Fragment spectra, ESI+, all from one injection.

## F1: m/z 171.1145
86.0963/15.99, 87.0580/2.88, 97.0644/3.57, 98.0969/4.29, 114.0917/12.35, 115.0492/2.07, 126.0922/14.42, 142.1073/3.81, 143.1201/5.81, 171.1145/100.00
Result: Losses from the precursor: CO to 143.1201, CH3NO to 126.0922. Small ions: 98.0969 C6H12N+, 86.0963 C5H12N+. Tentative formulas, best first: C8H15N2O2+ (55% of fragment height). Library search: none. Elutes at 1.0 min.

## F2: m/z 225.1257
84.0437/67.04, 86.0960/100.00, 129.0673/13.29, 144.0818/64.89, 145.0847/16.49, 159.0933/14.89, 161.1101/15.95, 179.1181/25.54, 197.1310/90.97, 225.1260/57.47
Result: Losses from the precursor: CO to 197.1310, CH2O2 to 179.1181, CH2O2 + H2O to 161.1101. Small ions: 86.0960 C5H12N+. Formula: undetermined. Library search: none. Elutes at 1.0 min.

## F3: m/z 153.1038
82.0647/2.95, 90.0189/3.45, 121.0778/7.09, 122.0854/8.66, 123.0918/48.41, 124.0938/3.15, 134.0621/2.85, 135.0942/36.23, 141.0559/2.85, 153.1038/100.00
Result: Losses from the precursor: CH2O to 123.0918, CH4O to 121.0778. Small ions: 123.0918 C7H11N2+. Formula: undetermined. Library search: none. Elutes at 1.0 min.

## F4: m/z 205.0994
110.0730/14.84, 116.0710/20.72 [C5H10NO2+ (C6H3N lost)], 118.0649/27.05 [C8H8N+ (C3H5NO2 lost)], 130.0509/11.85, 142.0652/12.77 [C10H8N+ (CH5NO2 lost)], 143.0733/9.44, 144.0839/15.42, 146.0610/45.21 [C9H8NO+ (C2H5NO lost)], 159.0934/21.06, 188.0709/100.00 [C11H10NO2+ (NH3 lost)]
Result: Tentatively Tryptophan, NC(Cc1c[nH]c2ccccc12)C(=O)O (C11H12N2O2, [M+H]+). A better scan would help confirm this. (p = 0.69). Elutes at 1.0 min.
Possible structures for C11H12N2O2 [M+H]+ (probability): 0.69 Tryptophan, NC(Cc1c[nH]c2ccccc12)C(=O)O; 0.31 none of these

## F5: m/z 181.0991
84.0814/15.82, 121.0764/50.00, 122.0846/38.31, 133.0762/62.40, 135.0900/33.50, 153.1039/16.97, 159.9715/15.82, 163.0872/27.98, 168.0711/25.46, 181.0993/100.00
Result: Losses from the precursor: H2O to 163.0872, CO to 153.1039, C2H4O2 to 121.0764. Tentative formulas, best first: C9H13N2O2+ (54% of fragment height). Top candidate: [M+H]+ of C9H12N2O2. If C9H13N2O2+: fragments: 163.0872 C9H11N2O+, 135.0900 C8H11N2+, 133.0762 C8H9N2+, 121.0764 C7H9N2+, 84.0814 C5H10N+. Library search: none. Elutes at 1.0 min.

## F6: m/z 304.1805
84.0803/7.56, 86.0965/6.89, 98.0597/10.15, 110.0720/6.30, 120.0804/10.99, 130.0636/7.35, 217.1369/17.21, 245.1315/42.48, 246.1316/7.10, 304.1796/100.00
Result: Small ions: 86.0965 C5H12N+, 84.0803 C5H10N+. Formula: undetermined. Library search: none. Elutes at 1.1 min.

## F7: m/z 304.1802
86.0965/14.60 [C5H12N+], 91.0551/10.31 [C7H7+], 98.0599/10.76 [C5H8NO+], 110.0717/6.52 [C5H8N3+], 120.0800/21.18 [C8H10N+], 175.0878/7.08 [C10H11N2O+], 200.1067/7.19 [C13H14NO+], 217.1329/13.60 [C13H17N2O+ (C2H5N3O lost)], 245.1295/43.48 [C14H17N2O2+ (CH5N3 lost)], 304.1790/100.00 [C15H22N5O2+ (precursor)]
Result: Best ion formula, uncertain: C15H22N5O2+. A better scan would help confirm this. (p = 0.73). Elutes at 1.1 min.
Possible structures for C15H21N5O2 [M+H]+ (probability): 0.47 N=C(N)NCCCC1NC(=O)C(Cc2ccccc2)NC1=O; 0.53 none of these

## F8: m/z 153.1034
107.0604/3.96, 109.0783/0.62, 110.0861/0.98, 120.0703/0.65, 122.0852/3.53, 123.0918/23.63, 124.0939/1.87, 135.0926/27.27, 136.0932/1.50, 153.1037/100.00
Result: Losses from the precursor: H2O to 135.0926, CH2O to 123.0918, C2H6O to 107.0604. Tentative formulas, best first: C8H13N2O+ (74% of fragment height). Top candidate: [M+H]+ of C8H12N2O. If C8H13N2O+: assigned ions: 135.0926 C8H11N2+, 123.0918 C7H11N2+, 107.0604 C6H7N2+. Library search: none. Elutes at 1.1 min.

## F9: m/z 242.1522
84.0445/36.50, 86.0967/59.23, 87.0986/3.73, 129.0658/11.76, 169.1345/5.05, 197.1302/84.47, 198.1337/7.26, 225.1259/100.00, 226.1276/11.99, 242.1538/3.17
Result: Ion formula C11H20N3O3+; adduct and structure open. Elutes at 1.1 min.

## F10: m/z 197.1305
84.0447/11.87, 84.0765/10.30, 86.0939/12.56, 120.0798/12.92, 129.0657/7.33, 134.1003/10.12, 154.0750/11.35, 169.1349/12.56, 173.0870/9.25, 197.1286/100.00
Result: Ion formula C10H17N2O2+; adduct and structure open. A better scan would help confirm this. Elutes at 1.1 min.

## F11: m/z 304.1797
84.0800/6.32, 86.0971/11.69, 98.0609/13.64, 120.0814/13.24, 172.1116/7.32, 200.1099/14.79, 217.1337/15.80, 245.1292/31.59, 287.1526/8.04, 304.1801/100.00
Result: Losses from the precursor: NH3 to 287.1526. Small ions: 86.0971 C5H12N+, 84.0800 C5H10N+. Formula: undetermined. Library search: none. Elutes at 1.1 min.

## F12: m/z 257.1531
84.0812/17.43 [C5H10N+], 86.0961/71.24 [C5H12N+], 100.0738/19.12 [C5H10NO+], 110.0725/27.08, 110.0958/14.67 [C7H12N+], 120.0824/20.18, 130.0528/25.83, 156.0782/24.46, 229.1567/100.00, 239.1396/17.13 [C12H19N2O3+ (H2O lost)]
Result: Best ion formula, uncertain: C12H21N2O4+. (p = 0.58). Elutes at 1.1 min.

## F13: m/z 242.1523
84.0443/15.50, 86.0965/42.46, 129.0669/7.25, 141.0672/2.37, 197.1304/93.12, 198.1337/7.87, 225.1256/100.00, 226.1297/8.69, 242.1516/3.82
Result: Ion formula C11H20N3O3+; adduct and structure open. A better scan would help confirm this. Elutes at 1.1 min.

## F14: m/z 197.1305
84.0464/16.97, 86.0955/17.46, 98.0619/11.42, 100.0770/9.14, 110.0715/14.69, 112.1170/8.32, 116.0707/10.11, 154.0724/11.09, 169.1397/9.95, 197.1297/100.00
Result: Best ion formula, uncertain: C10H17N2O2+. A better scan would help confirm this. Elutes at 1.1 min.

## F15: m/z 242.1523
84.0446/21.89 [C4H6NO+], 86.0965/46.73 [C5H12N+], 87.1000/3.12, 129.0667/4.96 [C5H9N2O2+], 169.1344/2.34, 197.1303/86.23, 198.1350/8.54, 225.1250/100.00 [C11H17N2O3+ (NH3 lost)], 226.1287/10.58, 242.1555/4.16
Result: [M+H]+ of C11H19N3O3; a weak lead is CC(C)CC1NC(=O)C(CCC(N)=O)NC1=O or something close to it. Class: Carboxylic acids and derivatives. (p = 0.63). Elutes at 1.1 min.
Possible structures for C11H19N3O3 [M+H]+ (probability): 0.63 CC(C)CC1NC(=O)C(CCC(N)=O)NC1=O; 0.03 3-(5-butan-2-yl-3,6-dioxopiperazin-2-yl)propanamide, CCC(C)C1NC(=O)C(CCC(N)=O)NC1=O (in silico); 0.34 none of these

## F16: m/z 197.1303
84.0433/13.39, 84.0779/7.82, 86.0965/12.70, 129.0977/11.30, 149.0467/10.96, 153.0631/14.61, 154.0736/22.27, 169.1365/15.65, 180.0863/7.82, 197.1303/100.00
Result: Small ions: 86.0965 C5H12N+. Formula: undetermined. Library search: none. Elutes at 1.1 min.

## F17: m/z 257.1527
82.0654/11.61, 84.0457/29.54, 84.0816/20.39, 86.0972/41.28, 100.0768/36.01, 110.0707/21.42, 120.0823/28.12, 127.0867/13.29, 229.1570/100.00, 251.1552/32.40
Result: Losses from the precursor: CO to 229.1570. Small ions: 100.0768 C5H10NO+, 86.0972 C5H12N+, 84.0816 C5H10N+, 84.0457 C4H6NO+, 82.0654 C5H8N+. Formula: undetermined. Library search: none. Elutes at 1.1 min.

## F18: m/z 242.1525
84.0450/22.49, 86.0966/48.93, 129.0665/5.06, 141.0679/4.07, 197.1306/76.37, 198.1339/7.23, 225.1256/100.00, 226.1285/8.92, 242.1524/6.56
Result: Ion formula C11H20N3O3+; adduct and structure open. A better scan would help confirm this. Elutes at 1.1 min.

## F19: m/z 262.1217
86.0973/35.06 [C5H12N+], 91.0547/43.60 [C7H7+], 120.0793/12.81 [C8H10N+], 157.1330/17.00, 171.1154/15.06, 175.0887/34.06, 188.0721/35.52 [C11H10NO2+ (C2H6N2O lost)], 203.0829/42.46 [C11H11N2O2+ (C2H5NO lost)], 244.1670/19.26, 245.0925/100.00 [C13H13N2O3+ (NH3 lost)]
Result: Ion C13H16N3O3+, likely [M+H]+ of C13H15N3O3; structure open. (p = 0.82). Elutes at 1.1 min.
Possible structures for C13H15N3O3 [M+H]+ (probability): 0.21 2-[(2S,5S)-5-benzyl-3,6-dioxopiperazin-2-yl]acetamide, NC(=O)CC1NC(=O)C(Cc2ccccc2)NC1=O (in silico); 0.79 none of these

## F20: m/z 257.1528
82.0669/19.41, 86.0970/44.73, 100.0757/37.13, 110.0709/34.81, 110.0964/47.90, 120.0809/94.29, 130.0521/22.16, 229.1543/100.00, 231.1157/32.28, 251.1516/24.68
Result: Small ions: 120.0809 C8H10N+, 110.0964 C7H12N+, 86.0970 C5H12N+. Formula: undetermined. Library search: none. Elutes at 1.1 min.

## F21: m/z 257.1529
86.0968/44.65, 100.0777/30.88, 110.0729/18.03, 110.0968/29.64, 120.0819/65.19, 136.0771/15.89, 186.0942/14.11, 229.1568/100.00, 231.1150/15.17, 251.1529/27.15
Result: Losses from the precursor: CO to 229.1568. Small ions: 110.0968 C7H12N+, 86.0968 C5H12N+. Formula: undetermined. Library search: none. Elutes at 1.1 min.

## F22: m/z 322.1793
84.0438/5.76 [C4H6NO+], 84.0816/14.90 [C5H10N+], 86.0957/13.06 [C5H12N+], 110.0718/10.22 [C5H8N3+], 120.0818/100.00 [C8H10N+], 121.0840/8.06, 219.1515/80.66, 223.1100/85.01, 247.1458/19.67 [C14H19N2O2+ (C2H5NO2 lost)], 322.1814/14.75
Result: Likely Val-Phe-Gly, CC(C)C(N)C(=O)NC(Cc1ccccc1)C(=O)NCC(=O)O or a close isomer (C16H23N3O4, [M+H]+). (p = 0.75). Elutes at 1.1 min.
Possible structures for C16H23N3O4 [M+H]+ (probability): 0.75 Val-Phe-Gly, CC(C)C(N)C(=O)NC(Cc1ccccc1)C(=O)NCC(=O)O; 0.25 none of these

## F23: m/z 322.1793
84.0784/5.96, 110.0705/9.70 [C5H8N3+], 120.0816/100.00 [C8H10N+], 121.0842/11.34, 183.1510/5.73, 211.1425/6.20 [C11H19N2O2+], 219.1510/53.32, 220.1511/7.07, 223.1104/77.73, 247.1470/14.38
Result: Likely Val-Phe-Gly, CC(C)C(N)C(=O)NC(Cc1ccccc1)C(=O)NCC(=O)O or a close isomer (C16H23N3O4, [M+H]+). (p = 0.76). Elutes at 1.2 min.
Possible structures for C16H23N3O4 [M+H]+ (probability): 0.76 Val-Phe-Gly, CC(C)C(N)C(=O)NC(Cc1ccccc1)C(=O)NCC(=O)O; 0.24 none of these

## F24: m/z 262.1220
86.0967/20.36 [C5H12N+], 91.0544/21.63 [C7H7+], 110.0710/9.83 [C5H8N3+], 132.0822/11.13, 157.1352/24.89, 175.0872/16.26 [C10H11N2O+ (C3H5NO2 lost)], 188.0728/34.99, 203.0817/37.08 [C11H11N2O2+ (C2H5NO lost)], 244.1683/14.32, 245.0931/100.00 [C13H13N2O3+ (NH3 lost)]
Result: Ion C13H16N3O3+, likely [M+H]+ of C13H15N3O3; structure open. (p = 0.82). Elutes at 1.2 min.
Possible structures for C13H15N3O3 [M+H]+ (probability): 0.21 2-[(2S,5S)-5-benzyl-3,6-dioxopiperazin-2-yl]acetamide, NC(=O)CC1NC(=O)C(Cc2ccccc2)NC1=O (in silico); 0.79 none of these

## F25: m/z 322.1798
86.0977/4.36 [C5H12N+], 103.0533/2.83, 120.0814/100.00 [C8H10N+], 121.0839/10.55, 195.1161/3.56, 219.1507/40.41 [C13H19N2O+], 220.1554/6.26, 223.1084/45.73 [C11H15N2O3+ (C5H9NO lost)], 224.1141/3.70, 247.1481/11.72
Result: Likely Val-Phe-Gly, CC(C)C(N)C(=O)NC(Cc1ccccc1)C(=O)NCC(=O)O or a close isomer (C16H23N3O4, [M+H]+). Class: Polypeptides. (p = 0.77). Elutes at 1.2 min.
Possible structures for C16H23N3O4 [M+H]+ (probability): 0.77 Val-Phe-Gly, CC(C)C(N)C(=O)NC(Cc1ccccc1)C(=O)NCC(=O)O; 0.23 none of these

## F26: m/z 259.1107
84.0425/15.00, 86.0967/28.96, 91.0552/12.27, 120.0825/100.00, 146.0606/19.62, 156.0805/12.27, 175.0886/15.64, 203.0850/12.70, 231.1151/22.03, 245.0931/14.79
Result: Best ion formula, uncertain: C14H15N2O3+. A better scan would help confirm this. Elutes at 1.2 min.

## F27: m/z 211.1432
103.0561/6.99, 115.0955/6.26, 120.0815/39.50 [C8H10N+ (C3H9NO2 lost)], 138.1287/6.01 [C9H16N+ (C2H3NO2 lost)], 154.0777/14.36, 157.1096/11.66, 166.0839/12.15, 166.1308/8.83, 183.1492/13.38 [C10H19N2O+ (CO lost)], 211.1456/100.00 [C11H19N2O2+ (precursor)]
Result: [M+H]+ of C11H18N2O2; a weak lead is Cyclo(proline-leucine), CC(C)CC1NC(=O)C2CCCN2C1=O or something close to it. A better scan would help confirm this. (p = 0.53). Elutes at 1.2 min.
Possible structures for C11H18N2O2 [M+H]+ (probability): 0.53 Cyclo(proline-leucine), CC(C)CC1NC(=O)C2CCCN2C1=O; 0.47 none of these

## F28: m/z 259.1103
84.0449/27.17 [C4H6NO+], 86.0962/19.92, 91.0545/20.63 [C7H7+], 120.0811/100.00 [C8H10N+], 146.0603/15.11 [C9H8NO+], 188.0720/54.64 [C11H10NO2+ (C3H5NO lost)], 203.0864/16.44, 231.1147/19.41 [C13H15N2O2+ (CO lost)], 245.0923/47.19 [C13H13N2O3+ (CH2 lost)], 259.1108/12.77
Result: Best ion formula, uncertain: C14H15N2O3+. A better scan would help confirm this. (p = 0.56). Elutes at 1.2 min.

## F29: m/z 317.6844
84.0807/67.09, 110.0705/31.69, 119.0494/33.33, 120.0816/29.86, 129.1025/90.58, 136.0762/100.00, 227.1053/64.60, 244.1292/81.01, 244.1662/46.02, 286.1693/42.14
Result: Small ions: 84.0807 C5H10N+. Formula: undetermined. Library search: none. Elutes at 1.2 min.

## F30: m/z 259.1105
84.0439/16.98 [C4H6NO+], 86.0962/20.43, 120.0817/100.00 [C8H10N+], 129.1001/8.53, 146.0589/16.75 [C9H8NO+], 188.0705/32.57 [C11H10NO2+ (C3H5NO lost)], 197.1308/15.28, 231.1138/21.42 [C13H15N2O2+ (CO lost)], 245.0949/14.67, 259.1113/10.68
Result: Best ion formula, uncertain: C14H15N2O3+. A better scan would help confirm this. (p = 0.60). Elutes at 1.2 min.

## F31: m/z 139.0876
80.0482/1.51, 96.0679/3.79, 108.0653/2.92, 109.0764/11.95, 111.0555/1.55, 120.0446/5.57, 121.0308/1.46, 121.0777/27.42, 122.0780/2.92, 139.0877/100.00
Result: Ion formula C7H11N2O+; adduct and structure open. A better scan would help confirm this. Elutes at 1.2 min.

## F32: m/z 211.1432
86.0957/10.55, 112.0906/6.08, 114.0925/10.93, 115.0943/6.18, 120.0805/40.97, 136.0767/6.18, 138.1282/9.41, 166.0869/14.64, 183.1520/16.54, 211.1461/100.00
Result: Losses from the precursor: C3H9NO2 to 120.0805. Small ions: 138.1282 C9H16N+, 114.0925 C6H12NO+, 86.0957 C5H12N+. Formula: undetermined. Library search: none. Elutes at 1.2 min.

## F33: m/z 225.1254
84.0434/37.06 [C4H6NO+], 86.0956/53.12 [C5H12N+], 134.0966/37.06 [C9H12N+ (C2H5NO3 lost)], 161.1094/23.78, 178.0881/19.23, 179.1214/22.73, 183.0900/15.04, 197.1296/100.00 [C10H17N2O2+ (CO lost)], 209.1242/20.98, 225.1261/43.36
Result: Ion formula C11H17N2O3+; adduct and structure open. A better scan would help confirm this. (p = 0.96). Elutes at 1.2 min.
Possible structures for C11H18N2O4 [M+H-H2O]+ (probability): 0.15 Pyroglutamylleucine, CC(C)CC(NC(=O)C1CCC(=O)N1)C(=O)O; 0.05 CC(C)CC1NC(=O)C(CCC(=O)O)NC1=O; 0.04 3-(5-butan-2-yl-3,6-dioxopiperazin-2-yl)propanoic acid, CCC(C)C1NC(=O)C(CCC(=O)O)NC1=O; 0.76 none of these

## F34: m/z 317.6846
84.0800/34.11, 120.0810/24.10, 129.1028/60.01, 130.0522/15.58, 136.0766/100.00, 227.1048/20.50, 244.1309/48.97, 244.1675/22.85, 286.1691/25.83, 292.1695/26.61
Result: Small ions: 84.0800 C5H10N+. Formula: undetermined. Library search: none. Elutes at 1.2 min.

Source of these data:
Sample origin: Lactococcus lactis
Acquired on: maXis 4G
Preparation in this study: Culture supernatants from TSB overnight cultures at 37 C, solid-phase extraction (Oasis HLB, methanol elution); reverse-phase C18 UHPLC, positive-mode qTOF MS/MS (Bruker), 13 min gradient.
Material: culture supernatant
Medium: tryptic soy broth
Extract: solid-phase extraction, methanol eluate
Dataset: AMG Bloom Attack
